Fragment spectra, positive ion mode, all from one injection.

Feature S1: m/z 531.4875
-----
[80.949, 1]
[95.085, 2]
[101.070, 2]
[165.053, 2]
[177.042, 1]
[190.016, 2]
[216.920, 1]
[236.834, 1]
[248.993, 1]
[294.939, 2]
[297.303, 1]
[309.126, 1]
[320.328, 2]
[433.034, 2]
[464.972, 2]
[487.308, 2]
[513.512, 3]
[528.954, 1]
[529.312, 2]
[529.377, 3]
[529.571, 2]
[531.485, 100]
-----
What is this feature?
Ion formula probably C32H64N2NaO2+. This ion alone may not settle the call. Retention 9.7 min.

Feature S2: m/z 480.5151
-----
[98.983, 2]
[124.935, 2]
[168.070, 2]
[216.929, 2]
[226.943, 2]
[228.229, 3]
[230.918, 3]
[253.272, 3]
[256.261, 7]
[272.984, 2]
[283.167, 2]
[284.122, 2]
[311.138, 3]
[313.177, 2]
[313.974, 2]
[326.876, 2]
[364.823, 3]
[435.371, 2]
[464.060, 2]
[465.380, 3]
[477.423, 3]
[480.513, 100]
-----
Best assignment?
Ion formula probably C32H66NO+. A better scan would help confirm this. Retention 9.6 min.

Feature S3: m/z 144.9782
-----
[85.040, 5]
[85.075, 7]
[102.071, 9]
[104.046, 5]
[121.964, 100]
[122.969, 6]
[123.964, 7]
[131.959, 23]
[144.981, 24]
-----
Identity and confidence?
Reads as inorganic or metal-containing ion. Retention 9.6 min.

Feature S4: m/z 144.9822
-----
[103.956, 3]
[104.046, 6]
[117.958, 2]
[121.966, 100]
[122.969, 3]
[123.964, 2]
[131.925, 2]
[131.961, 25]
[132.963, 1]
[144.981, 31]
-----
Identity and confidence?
Reads as inorganic or metal-containing ion. Retention 9.9 min.

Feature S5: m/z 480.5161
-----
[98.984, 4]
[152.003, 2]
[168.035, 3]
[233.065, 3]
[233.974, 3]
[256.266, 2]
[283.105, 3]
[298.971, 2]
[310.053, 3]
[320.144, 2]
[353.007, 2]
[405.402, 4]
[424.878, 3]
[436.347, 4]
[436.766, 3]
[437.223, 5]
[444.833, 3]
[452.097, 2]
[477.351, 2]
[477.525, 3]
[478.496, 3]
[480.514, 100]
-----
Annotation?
Ion formula probably C32H66NO+. A better scan would help confirm this. Retention 9.6 min.

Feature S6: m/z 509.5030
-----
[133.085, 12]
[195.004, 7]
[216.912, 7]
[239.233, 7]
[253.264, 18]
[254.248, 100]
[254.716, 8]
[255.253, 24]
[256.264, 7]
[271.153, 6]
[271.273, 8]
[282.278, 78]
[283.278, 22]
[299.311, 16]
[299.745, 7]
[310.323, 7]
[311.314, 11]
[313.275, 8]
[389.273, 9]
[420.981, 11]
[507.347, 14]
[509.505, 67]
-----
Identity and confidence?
Ion formula probably C32H65N2O2+. A better scan would help confirm this. Retention 9.7 min.
Structure candidates for C32H64N2O2 [M+H]+, most likely first: N-[2-(tetradecanoylamino)ethyl]hexadecanamide, CCCCCCCCCCCCCCCC(=O)NCCNC(=O)CCCCCCCCCCCCC 11%; N-[4-(tetradecanoylamino)butyl]tetradecanamide, CCCCCCCCCCCCCC(=O)NCCCCNC(=O)CCCCCCCCCCCCC 3%; something else 86%

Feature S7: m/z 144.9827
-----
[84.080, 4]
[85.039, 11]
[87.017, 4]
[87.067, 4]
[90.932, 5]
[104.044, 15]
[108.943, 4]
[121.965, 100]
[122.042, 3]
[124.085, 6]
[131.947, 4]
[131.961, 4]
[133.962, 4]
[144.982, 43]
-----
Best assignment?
Reads as inorganic or metal-containing ion. Retention 9.6 min.

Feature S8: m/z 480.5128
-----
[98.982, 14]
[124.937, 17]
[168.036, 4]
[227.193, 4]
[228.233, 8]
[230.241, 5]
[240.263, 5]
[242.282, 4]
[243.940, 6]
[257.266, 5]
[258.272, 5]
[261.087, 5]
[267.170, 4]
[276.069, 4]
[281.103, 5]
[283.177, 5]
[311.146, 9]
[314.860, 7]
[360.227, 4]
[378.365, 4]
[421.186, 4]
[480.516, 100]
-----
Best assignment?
Ion formula probably C32H66NO+. A better scan would help confirm this. Retention 9.6 min.

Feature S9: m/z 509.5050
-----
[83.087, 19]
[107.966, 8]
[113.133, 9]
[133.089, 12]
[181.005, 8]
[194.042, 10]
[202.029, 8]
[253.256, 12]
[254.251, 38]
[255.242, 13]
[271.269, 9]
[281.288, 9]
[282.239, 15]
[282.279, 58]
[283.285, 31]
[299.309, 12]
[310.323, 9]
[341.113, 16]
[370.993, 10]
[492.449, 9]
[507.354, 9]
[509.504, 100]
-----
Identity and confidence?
Ion formula probably C32H65N2O2+. A better scan would help confirm this. Retention 9.8 min.

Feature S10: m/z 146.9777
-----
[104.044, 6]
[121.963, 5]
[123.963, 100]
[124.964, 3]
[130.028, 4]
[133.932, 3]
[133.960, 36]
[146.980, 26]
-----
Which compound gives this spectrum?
Reads as inorganic or metal-containing ion. Retention 9.8 min.

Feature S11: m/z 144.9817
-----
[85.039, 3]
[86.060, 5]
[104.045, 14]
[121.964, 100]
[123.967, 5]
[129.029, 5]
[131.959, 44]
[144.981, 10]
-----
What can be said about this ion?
Reads as inorganic or metal-containing ion. Retention 9.6 min.

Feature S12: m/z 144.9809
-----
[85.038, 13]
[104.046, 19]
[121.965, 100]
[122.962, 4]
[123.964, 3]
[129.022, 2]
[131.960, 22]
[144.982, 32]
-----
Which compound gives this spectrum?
Ion formula probably C2H7ClO3P+. A better scan would help confirm this. Some main peaks are unassigned, so the spectrum may be mixed. Retention 9.6 min.

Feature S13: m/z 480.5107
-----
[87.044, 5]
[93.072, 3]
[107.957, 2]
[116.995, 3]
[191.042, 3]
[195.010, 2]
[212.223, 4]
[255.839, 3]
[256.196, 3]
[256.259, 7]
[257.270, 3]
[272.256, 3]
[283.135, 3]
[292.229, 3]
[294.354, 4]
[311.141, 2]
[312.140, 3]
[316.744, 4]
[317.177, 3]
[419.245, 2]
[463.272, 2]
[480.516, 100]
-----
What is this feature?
Ion formula probably C32H66NO+. A better scan would help confirm this. Retention 9.6 min.

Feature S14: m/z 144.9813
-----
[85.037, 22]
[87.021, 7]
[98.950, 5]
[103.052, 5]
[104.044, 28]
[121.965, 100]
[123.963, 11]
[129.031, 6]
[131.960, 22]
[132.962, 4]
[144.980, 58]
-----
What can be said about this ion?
Ion formula probably C2H7ClO3P+. A better scan would help confirm this. Some main peaks are unassigned, so the spectrum may be mixed. Retention 9.6 min.

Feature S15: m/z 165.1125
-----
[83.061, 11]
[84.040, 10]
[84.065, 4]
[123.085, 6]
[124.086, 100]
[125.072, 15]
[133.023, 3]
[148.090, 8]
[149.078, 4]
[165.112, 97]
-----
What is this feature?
Ion formula probably C8H13N4+. A better scan would help confirm this. Retention 9.8 min.

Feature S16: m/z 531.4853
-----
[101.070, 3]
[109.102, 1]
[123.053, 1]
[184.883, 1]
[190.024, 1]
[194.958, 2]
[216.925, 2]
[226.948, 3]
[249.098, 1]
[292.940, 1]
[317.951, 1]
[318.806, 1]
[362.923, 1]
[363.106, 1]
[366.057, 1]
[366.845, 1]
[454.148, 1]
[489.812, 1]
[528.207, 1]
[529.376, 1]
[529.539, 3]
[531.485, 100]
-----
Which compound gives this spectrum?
Ion formula probably C32H64N2NaO2+. This ion alone may not settle the call. Retention 9.7 min.

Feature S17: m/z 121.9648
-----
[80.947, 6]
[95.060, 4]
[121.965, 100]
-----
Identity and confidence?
Reads as inorganic or metal-containing ion. A better scan would help confirm this. Retention 10.0 min.

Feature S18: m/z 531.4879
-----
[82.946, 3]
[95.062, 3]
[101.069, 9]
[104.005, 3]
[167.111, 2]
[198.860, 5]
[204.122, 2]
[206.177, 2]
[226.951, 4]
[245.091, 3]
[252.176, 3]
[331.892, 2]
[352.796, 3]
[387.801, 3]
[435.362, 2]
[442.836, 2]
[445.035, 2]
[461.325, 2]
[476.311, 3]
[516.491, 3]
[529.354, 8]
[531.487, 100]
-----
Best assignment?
Ion formula probably C32H64N2NaO2+. This ion alone may not settle the call. Retention 9.7 min.

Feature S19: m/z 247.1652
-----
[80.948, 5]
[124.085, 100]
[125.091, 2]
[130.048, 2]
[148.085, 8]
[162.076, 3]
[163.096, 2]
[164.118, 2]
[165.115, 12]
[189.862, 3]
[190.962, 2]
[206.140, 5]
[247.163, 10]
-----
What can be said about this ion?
Ion formula probably C12H19N6+. A better scan would help confirm this. Some main peaks are unassigned, so the spectrum may be mixed. Retention 9.8 min.

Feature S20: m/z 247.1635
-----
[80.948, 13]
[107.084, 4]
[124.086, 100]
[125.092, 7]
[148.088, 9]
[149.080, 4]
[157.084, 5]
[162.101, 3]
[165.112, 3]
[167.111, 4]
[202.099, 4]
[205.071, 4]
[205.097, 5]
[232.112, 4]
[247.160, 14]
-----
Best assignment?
Ion formula probably C11H23N2O4+. A better scan would help confirm this. Some main peaks are unassigned, so the spectrum may be mixed. Retention 9.6 min.

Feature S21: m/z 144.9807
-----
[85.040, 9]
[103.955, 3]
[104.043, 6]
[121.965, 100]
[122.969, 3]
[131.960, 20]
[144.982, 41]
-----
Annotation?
Reads as inorganic or metal-containing ion. Retention 9.7 min.

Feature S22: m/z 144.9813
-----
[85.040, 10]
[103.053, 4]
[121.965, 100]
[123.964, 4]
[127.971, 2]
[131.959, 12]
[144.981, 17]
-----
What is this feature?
Reads as inorganic or metal-containing ion. Retention 9.7 min.

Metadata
Sample origin: Homo sapiens
Instrument: maXis impact HD
Material: stool (fecal swab)
Extract: 90% ethanol-water
Method: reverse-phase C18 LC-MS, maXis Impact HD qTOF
Data set: American Gut Phase 1 - Metabolomics
